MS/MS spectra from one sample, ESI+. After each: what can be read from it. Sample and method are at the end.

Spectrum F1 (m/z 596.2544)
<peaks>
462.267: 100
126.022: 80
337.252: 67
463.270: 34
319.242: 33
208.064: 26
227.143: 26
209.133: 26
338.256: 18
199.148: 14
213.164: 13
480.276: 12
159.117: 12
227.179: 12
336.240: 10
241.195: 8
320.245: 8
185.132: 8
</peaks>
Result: Tentatively 3-Sulfocholyltaurine, CC(CCC(=O)NCCS(=O)(=O)O)C1CCC2C3C(O)CC4CC(OS(=O)(=O)O)CCC4(C)C3CC(O)C12C or a related isomer (C26H45NO10S2, [M+H]+). Eluted at 181 s.
Annotated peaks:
  m/z 337.252 C24H33O+
  m/z 319.242 C24H31+
  m/z 241.195 C18H25+
  m/z 227.179 C17H23+
  m/z 227.143 C16H19O+
  m/z 213.164 C16H21+
  m/z 209.133 C16H17+
  m/z 208.064 C7H14NO4S+
  m/z 199.148 C15H19+
  m/z 185.132 C14H17+
  m/z 159.117 C12H15+
  m/z 126.022 C2H8NO3S+
Ranked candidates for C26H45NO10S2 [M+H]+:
  0.40 3-Sulfocholyltaurine, CC(CCC(=O)NCCS(=O)(=O)O)C1CCC2C3C(O)CC4CC(OS(=O)(=O)O)CCC4(C)C3CC(O)C12C
  0.13 CC(CCC(=O)NCCS(=O)(=O)O)C1CCC2C3C(OS(=O)(=O)O)CC4CC(O)CCC4(C)C3CC(O)C12C
  0.06 CC(CCC(=O)NCCS(=O)(=O)O)C1CCC2C3C(OS(=O)(=O)O)C(O)C4CC(O)CCC4(C)C3CCC12C
  0.41 none of these

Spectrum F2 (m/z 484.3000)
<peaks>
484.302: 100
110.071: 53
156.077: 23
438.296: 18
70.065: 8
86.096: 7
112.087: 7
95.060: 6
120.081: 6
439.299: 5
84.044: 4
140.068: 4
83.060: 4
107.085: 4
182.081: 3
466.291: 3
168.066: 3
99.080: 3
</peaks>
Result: Likely formula C24H41N3O7 ([M+H]+, ion C24H42N3O7+). This scan alone may not settle the call. Eluted at 175 s.
Annotated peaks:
  m/z 484.302 C24H42N3O7+ (precursor)
  m/z 466.291 C24H40N3O6+ (H2O lost)
  m/z 438.296 C23H40N3O5+ (CH2O2 lost)
  m/z 182.081 C9H12NO3+
  m/z 168.066 C8H10NO3+
  m/z 156.077 C6H10N3O2+
  m/z 120.081 C8H10N+
  m/z 112.087 C5H10N3+
  m/z 110.071 C5H8N3+
  m/z 107.085 C8H11+
  m/z 99.080 C6H11O+
  m/z 95.060 C5H7N2+
  m/z 86.096 C5H12N+
  m/z 84.044 C4H6NO+
  m/z 83.060 C4H7N2+
  m/z 70.065 C4H8N+

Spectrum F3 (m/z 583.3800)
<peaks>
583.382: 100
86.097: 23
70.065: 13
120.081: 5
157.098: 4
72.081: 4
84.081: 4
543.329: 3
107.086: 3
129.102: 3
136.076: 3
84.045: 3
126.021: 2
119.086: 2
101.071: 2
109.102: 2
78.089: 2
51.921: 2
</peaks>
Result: Likely formula C28H50N6O7 ([M+H]+, ion C28H51N6O7+). Eluted at 176 s.
Annotated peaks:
  m/z 583.382 C28H51N6O7+ (precursor)
  m/z 157.098 C7H13N2O2+
  m/z 136.076 C8H10NO+
  m/z 129.102 C6H13N2O+
  m/z 120.081 C8H10N+
  m/z 119.086 C9H11+
  m/z 109.102 C8H13+
  m/z 107.086 C8H11+
  m/z 101.071 C4H9N2O+
  m/z 86.097 C5H12N+
  m/z 84.081 C5H10N+
  m/z 84.045 C4H6NO+
  m/z 72.081 C4H10N+
  m/z 70.065 C4H8N+

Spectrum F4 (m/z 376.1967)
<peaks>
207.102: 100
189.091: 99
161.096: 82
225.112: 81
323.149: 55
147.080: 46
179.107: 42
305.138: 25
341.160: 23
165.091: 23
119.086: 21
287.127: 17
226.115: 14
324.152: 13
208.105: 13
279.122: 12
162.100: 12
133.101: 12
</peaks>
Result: Likely formula C17H26O8 ([M+NH4]+, ion C17H30NO8+). Eluted at 178 s.
Annotated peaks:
  m/z 341.160 C17H25O7+ (H2O + NH3 lost)
  m/z 323.149 C17H23O6+ (2 H2O + NH3 lost)
  m/z 305.138 C17H21O5+ (H9NO3 lost)
  m/z 287.127 C17H19O4+ (H11NO4 lost)
  m/z 279.122 C15H19O5+ (C2H11NO3 lost)
  m/z 225.112 C12H17O4+ (C5H13NO4 lost)
  m/z 189.091 C12H13O2+ (C5H17NO6 lost)
  m/z 179.107 C11H15O2+ (C6H15NO6 lost)
  m/z 165.091 C10H13O2+
  m/z 161.096 C11H13O+
  m/z 147.080 C10H11O+
  m/z 133.101 C10H13+
  m/z 119.086 C9H11+

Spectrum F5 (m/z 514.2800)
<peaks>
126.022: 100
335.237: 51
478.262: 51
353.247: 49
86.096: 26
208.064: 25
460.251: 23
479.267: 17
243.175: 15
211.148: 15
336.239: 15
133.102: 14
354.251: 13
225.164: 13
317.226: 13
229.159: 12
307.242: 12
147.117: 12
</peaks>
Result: [M+H]+ of C26H43NO7S; best candidate, uncertain: 7-oxo-taurodeoxycholate, CC(CCC(=O)NCCS(=O)(=O)O)C1CCC2C3C(=O)CC4CC(O)CCC4(C)C3CC(O)C12C. Eluted at 172 s.
Annotated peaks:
  m/z 478.262 C26H40NO5S+ (2 H2O lost)
  m/z 460.251 C26H38NO4S+ (3 H2O lost)
  m/z 353.247 C24H33O2+ (C2H11NO5S lost)
  m/z 335.237 C24H31O+ (C2H13NO6S lost)
  m/z 317.226 C24H29+ (C2H15NO7S lost)
  m/z 307.242 C23H31+
  m/z 243.175 C17H23O+
  m/z 229.159 C16H21O+
  m/z 225.164 C17H21+
  m/z 211.148 C16H19+
  m/z 208.064 C7H14NO4S+
  m/z 147.117 C11H15+
  m/z 133.102 C10H13+
  m/z 126.022 C2H8NO3S+
  m/z 86.096 C5H12N+
Ranked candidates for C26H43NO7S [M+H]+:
  0.65 7-oxo-taurodeoxycholate, CC(CCC(=O)NCCS(=O)(=O)O)C1CCC2C3C(=O)CC4CC(O)CCC4(C)C3CC(O)C12C
  0.35 none of these

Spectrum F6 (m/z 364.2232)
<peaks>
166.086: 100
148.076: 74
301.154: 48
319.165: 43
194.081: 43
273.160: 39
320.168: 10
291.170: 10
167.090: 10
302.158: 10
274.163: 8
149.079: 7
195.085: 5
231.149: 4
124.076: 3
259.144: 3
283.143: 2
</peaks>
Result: Mass differences fit C2H7N to 319.165, C3H9NO2 to 273.160. Tentative formulas, best first: C19H30N3O4+ 0.31. Eluted at 179 s.

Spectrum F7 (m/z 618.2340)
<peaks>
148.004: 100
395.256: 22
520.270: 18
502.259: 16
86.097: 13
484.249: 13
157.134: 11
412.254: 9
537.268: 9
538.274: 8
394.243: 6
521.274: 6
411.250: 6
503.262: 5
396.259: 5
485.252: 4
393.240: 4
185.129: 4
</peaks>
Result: Tentatively 3-Sulfocholyltaurine, CC(CCC(=O)NCCS(=O)(=O)O)C1CCC2C3C(O)CC4CC(OS(=O)(=O)O)CCC4(C)C3CC(O)C12C or a related isomer (C26H45NO10S2, [M+Na]+). Likely class: Steroids and steroid derivatives. Eluted at 180 s.
Annotated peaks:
  m/z 537.268 C26H42NaO10+ (H3NS2 lost)
  m/z 520.270 C26H43NNaO6S+ (H2O4S lost)
  m/z 86.097 C5H12N+
Ranked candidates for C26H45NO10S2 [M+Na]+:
  0.13 3-Sulfocholyltaurine, CC(CCC(=O)NCCS(=O)(=O)O)C1CCC2C3C(O)CC4CC(OS(=O)(=O)O)CCC4(C)C3CC(O)C12C
  0.09 CC(CCC(=O)NCCS(=O)(=O)O)C1CCC2C3C(OS(=O)(=O)O)CC4CC(O)CCC4(C)C3CC(O)C12C
  0.07 CC(CCC(=O)NCCS(=O)(=O)O)C1CCC2C3C(OS(=O)(=O)O)C(O)C4CC(O)CCC4(C)C3CCC12C
  0.71 none of these

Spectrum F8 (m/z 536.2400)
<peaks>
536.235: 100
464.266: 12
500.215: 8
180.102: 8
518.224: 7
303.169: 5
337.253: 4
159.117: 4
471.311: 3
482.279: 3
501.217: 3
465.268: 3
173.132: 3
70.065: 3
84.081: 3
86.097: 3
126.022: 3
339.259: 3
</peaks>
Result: Low-mass fragments fit 159.117 C12H15+, 86.097 C5H12N+, 84.081 C5H10N+, 70.065 C4H8N+. Possible markers: 86.097 (leucine or isoleucine immonium), 84.081 (lysine or pipecolate immonium), 70.065 (proline immonium). Eluted at 184 s.

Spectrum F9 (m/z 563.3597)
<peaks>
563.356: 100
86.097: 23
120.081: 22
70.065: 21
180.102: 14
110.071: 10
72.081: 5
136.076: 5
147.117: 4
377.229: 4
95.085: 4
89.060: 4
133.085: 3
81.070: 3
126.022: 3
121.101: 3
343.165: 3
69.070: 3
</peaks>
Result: Low-mass fragments fit 147.117 C11H15+, 121.101 C9H13+, 120.081 C8H10N+, 95.085 C7H11+, 89.060 C4H9O2+, 86.097 C5H12N+, 81.070 C6H9+, 72.081 C4H10N+, 70.065 C4H8N+, 69.070 C5H9+. Possible markers: 120.081 (phenylalanine immonium), 89.060 (polyethylene glycol unit), 70.065 (proline immonium). Eluted at 176 s.

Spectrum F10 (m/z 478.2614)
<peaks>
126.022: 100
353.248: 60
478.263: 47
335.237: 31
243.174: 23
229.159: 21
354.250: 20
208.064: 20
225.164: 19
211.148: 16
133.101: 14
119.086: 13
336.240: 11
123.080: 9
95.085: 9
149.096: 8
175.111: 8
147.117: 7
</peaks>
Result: Likely formula C26H43NO7S ([M+H-2H2O]+, ion C26H40NO5S+). Eluted at 174 s.
Annotated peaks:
  m/z 478.263 C26H40NO5S+ (precursor)
  m/z 353.248 C24H33O2+ (C2H7NO3S lost)
  m/z 335.237 C24H31O+ (C2H9NO4S lost)
  m/z 243.174 C17H23O+
  m/z 229.159 C16H21O+
  m/z 225.164 C17H21+
  m/z 211.148 C16H19+
  m/z 208.064 C7H14NO4S+
  m/z 175.111 C12H15O+
  m/z 149.096 C10H13O+
  m/z 147.117 C11H15+
  m/z 133.101 C10H13+
  m/z 126.022 C2H8NO3S+
  m/z 123.080 C8H11O+
  m/z 119.086 C9H11+
  m/z 95.085 C7H11+
Ranked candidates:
  0.07 CC(CCC(=O)NCCS(=O)(=O)O)C1CCC2C3C=CC4CC(=O)CCC4(C)C3CC(O)C12C as [M+H-H2O]+ (in silico)
  0.04 CC(CCC(=O)NCCS(=O)(=O)O)C1CCC2=C3CCC4CC(=O)CCC4(C)C3C=CC21C as [M+H]+ (in silico)
  0.89 none of these

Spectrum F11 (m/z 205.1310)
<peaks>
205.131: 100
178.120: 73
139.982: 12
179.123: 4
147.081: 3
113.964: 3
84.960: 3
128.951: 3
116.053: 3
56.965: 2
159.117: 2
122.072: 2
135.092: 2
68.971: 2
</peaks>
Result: The ion is C10H18N2NaO+. This scan alone may not settle the call. Eluted at 175 s.
Annotated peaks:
  m/z 205.131 C10H18N2NaO+ (precursor)
  m/z 178.120 C9H17NNaO+ (HCN lost)

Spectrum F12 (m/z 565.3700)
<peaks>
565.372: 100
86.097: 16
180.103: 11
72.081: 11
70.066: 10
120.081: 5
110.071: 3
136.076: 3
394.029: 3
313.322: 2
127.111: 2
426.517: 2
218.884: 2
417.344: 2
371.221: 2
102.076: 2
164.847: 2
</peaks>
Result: Tentative composition C28H49N6O6+. Another ion of the same compound would help confirm this. Eluted at 172 s.
Annotated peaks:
  m/z 565.372 C28H49N6O6+ (precursor)
  m/z 417.344 C21H45N4O4+ (C7H4N2O2 lost)
  m/z 371.221 C23H31O4+ (C5H18N6O2 lost)
  m/z 313.322 C19H41N2O+
  m/z 180.103 C10H14NO2+
  m/z 136.076 C8H10NO+
  m/z 127.111 C8H15O+
  m/z 120.081 C8H10N+
  m/z 110.071 C5H8N3+
  m/z 86.097 C5H12N+
  m/z 72.081 C4H10N+
  m/z 70.066 C4H8N+

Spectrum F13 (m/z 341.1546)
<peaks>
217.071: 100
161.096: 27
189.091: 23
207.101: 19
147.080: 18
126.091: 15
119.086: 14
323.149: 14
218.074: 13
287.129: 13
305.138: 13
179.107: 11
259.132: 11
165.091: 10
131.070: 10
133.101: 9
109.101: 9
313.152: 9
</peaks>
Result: Low-mass fragments fit 133.101 C10H13+, 119.086 C9H11+, 109.101 C8H13+. Eluted at 178 s.

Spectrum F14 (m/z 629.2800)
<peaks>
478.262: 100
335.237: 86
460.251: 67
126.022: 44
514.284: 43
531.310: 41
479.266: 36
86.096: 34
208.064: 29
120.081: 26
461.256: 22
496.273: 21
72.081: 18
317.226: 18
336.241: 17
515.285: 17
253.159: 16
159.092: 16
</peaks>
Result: Tentative composition C26H49N2O11S2+. Eluted at 177 s.
Annotated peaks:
  m/z 531.310 C26H47N2O7S+ (H2O4S lost)
  m/z 514.284 C23H48NO7S2+ (C3HNO4 lost)
  m/z 478.262 C22H40NO10+ (C4H9NOS2 lost)
  m/z 460.251 C22H38NO9+ (C4H11NO2S2 lost)
  m/z 208.064 C7H14NO4S+
  m/z 159.092 C10H11N2+
  m/z 126.022 C2H8NO3S+
  m/z 120.081 C8H10N+
  m/z 86.096 C5H12N+
  m/z 72.081 C4H10N+

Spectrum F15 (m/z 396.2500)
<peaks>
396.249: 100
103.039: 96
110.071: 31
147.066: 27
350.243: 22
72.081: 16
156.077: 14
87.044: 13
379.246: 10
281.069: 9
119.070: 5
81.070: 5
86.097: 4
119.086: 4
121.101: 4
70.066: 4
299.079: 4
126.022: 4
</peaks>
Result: Likely formula C20H33N3O5 ([M+H]+, ion C20H34N3O5+). This scan alone may not settle the call. Eluted at 176 s.
Annotated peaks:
  m/z 396.249 C20H34N3O5+ (precursor)
  m/z 350.243 C19H32N3O3+ (CH2O2 lost)
  m/z 156.077 C6H10N3O2+
  m/z 147.066 C6H11O4+
  m/z 121.101 C9H13+
  m/z 119.086 C9H11+
  m/z 119.070 C5H11O3+
  m/z 110.071 C5H8N3+
  m/z 103.039 C4H7O3+
  m/z 87.044 C4H7O2+
  m/z 86.097 C5H12N+
  m/z 81.070 C6H9+
  m/z 72.081 C4H10N+
  m/z 70.066 C4H8N+
Ranked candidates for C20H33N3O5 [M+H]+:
  0.12 O=C(O)CCCCCCCCCCCCC(=O)NC(Cc1cnc[nH]1)C(=O)O (in silico)
  0.03 CCCCCCCCCCOC(=O)CCC(=O)NC(Cc1cnc[nH]1)C(=O)O (in silico)
  0.85 none of these

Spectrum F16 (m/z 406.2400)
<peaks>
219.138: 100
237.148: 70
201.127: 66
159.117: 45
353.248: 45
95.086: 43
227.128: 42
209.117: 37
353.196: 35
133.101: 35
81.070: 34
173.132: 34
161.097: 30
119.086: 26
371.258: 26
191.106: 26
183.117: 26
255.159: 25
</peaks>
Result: Low-mass fragments fit 173.132 C13H17+, 159.117 C12H15+, 133.101 C10H13+, 119.086 C9H11+, 95.086 C7H11+, 81.070 C6H9+. Tentative formulas, best first: C19H36NO8+ 0.08. Eluted at 183 s.

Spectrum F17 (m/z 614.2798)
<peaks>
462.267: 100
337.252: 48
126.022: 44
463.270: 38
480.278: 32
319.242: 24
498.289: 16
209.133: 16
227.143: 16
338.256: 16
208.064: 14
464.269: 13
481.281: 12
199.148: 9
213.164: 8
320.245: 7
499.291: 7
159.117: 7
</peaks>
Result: Tentatively 3-Sulfocholyltaurine, CC(CCC(=O)NCCS(=O)(=O)O)C1CCC2C3C(O)CC4CC(OS(=O)(=O)O)CCC4(C)C3CC(O)C12C or a related isomer (C26H45NO10S2, [M+NH4]+). The selected precursor is its M+1 isotope peak. Eluted at 183 s.

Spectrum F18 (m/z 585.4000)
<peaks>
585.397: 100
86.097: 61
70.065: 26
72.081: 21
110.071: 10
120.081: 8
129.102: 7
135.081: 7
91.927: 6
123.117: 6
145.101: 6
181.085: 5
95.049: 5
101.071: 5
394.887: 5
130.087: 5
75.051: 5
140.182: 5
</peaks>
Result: Low-mass fragments fit 145.101 C11H13+, 123.117 C9H15+, 120.081 C8H10N+, 101.071 C4H9N2O+, 86.097 C5H12N+, 72.081 C4H10N+, 70.065 C4H8N+. Possible markers: 86.097 (leucine or isoleucine immonium), 70.065 (proline immonium). Eluted at 173 s.

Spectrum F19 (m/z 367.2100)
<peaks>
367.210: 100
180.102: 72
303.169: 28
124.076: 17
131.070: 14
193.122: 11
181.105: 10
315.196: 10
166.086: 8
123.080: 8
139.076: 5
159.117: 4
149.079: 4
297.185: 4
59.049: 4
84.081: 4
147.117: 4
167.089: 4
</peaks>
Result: Tentative composition C18H32NaO6+. Another ion of the same compound would help confirm this. Eluted at 177 s.

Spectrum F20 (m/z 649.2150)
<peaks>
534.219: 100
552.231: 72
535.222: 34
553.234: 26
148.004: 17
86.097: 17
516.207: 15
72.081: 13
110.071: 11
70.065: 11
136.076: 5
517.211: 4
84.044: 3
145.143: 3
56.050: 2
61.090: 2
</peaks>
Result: Low-mass fragments fit 86.097 C5H12N+, 72.081 C4H10N+, 70.065 C4H8N+. Possible markers: 86.097 (leucine or isoleucine immonium). Eluted at 176 s.

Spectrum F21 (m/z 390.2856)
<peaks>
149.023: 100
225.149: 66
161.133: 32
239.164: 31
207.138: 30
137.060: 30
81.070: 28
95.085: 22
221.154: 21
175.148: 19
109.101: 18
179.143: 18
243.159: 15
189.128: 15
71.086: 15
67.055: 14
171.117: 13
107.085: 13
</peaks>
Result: Tentative composition C20H40NO6+. This scan alone may not settle the call. Eluted at 178 s.
Annotated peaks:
  m/z 243.159 C13H23O4+ (C7H17NO2 lost)
  m/z 207.138 C13H19O2+ (C7H21NO4 lost)
  m/z 189.128 C13H17O+
  m/z 179.143 C12H19O+
  m/z 175.148 C13H19+
  m/z 171.117 C13H15+
  m/z 161.133 C12H17+
  m/z 149.023 C8H5O3+
  m/z 137.060 C8H9O2+
  m/z 109.101 C8H13+
  m/z 107.085 C8H11+
  m/z 95.085 C7H11+
  m/z 81.070 C6H9+
  m/z 71.086 C5H11+
  m/z 67.055 C5H7+

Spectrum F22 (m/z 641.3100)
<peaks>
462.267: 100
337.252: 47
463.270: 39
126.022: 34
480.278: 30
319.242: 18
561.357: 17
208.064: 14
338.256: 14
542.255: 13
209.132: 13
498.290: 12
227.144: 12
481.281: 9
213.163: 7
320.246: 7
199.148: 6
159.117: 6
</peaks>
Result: Mass differences fit SO3 to 561.357. Low-mass fragments fit 159.117 C12H15+. Eluted at 184 s.

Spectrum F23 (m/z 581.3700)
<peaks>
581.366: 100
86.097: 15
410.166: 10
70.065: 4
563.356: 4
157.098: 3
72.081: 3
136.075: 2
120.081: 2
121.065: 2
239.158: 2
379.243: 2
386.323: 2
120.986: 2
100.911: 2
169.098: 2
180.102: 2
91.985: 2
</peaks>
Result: Low-mass fragments fit 120.081 C8H10N+, 86.097 C5H12N+, 72.081 C4H10N+, 70.065 C4H8N+. Possible markers: 120.081 (phenylalanine immonium), 86.097 (leucine or isoleucine immonium), 70.065 (proline immonium). Eluted at 175 s.

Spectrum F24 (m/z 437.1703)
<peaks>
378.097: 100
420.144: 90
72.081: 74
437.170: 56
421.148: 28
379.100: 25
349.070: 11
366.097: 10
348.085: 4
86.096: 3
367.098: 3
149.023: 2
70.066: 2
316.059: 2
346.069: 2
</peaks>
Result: Tentative composition C24H25N2O6+. This scan alone may not settle the call. Eluted at 174 s.
Annotated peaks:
  m/z 437.170 C24H25N2O6+ (precursor)
  m/z 420.144 C24H22NO6+ (NH3 lost)
  m/z 378.097 C21H16NO6+ (C3H9N lost)
  m/z 366.097 C20H16NO6+ (C4H9N lost)
  m/z 349.070 C20H13O6+ (C4H12N2 lost)
  m/z 72.081 C4H10N+

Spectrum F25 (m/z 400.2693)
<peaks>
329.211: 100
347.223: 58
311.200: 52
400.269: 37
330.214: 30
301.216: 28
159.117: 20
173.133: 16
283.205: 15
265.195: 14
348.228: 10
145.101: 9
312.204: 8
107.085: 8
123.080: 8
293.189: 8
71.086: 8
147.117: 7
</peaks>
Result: Likely formula C21H34O6 ([M+NH4]+, ion C21H38NO6+). Eluted at 176 s.
Annotated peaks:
  m/z 400.269 C21H38NO6+ (precursor)
  m/z 347.223 C21H31O4+ (2 H2O + NH3 lost)
  m/z 329.211 C21H29O3+ (H9NO3 lost)
  m/z 311.200 C21H27O2+ (H11NO4 lost)
  m/z 301.216 C20H29O2+ (CH9NO4 lost)
  m/z 283.205 C20H27O+ (CH11NO5 lost)
  m/z 265.195 C20H25+ (CH13NO6 lost)
  m/z 173.133 C13H17+
  m/z 159.117 C12H15+
  m/z 147.117 C11H15+
  m/z 145.101 C11H13+
  m/z 123.080 C8H11O+
  m/z 107.085 C8H11+
  m/z 71.086 C5H11+

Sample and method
Source: Mus musculus
Mass spectrometer: Q Exactive
Preparation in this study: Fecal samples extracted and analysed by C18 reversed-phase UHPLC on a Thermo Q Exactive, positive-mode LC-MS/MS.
Method: C18 RP UHPLC, Q Exactive, positive mode
Latitude and longitude as deposited: 42.06 N, 87.67 W
Material: feces
Treatment: sleep disruption
Medium: high-fat diet
Time: day 4 of sleep disruption
Strain: C57BL/6N
Data set: ONR MouseStudy
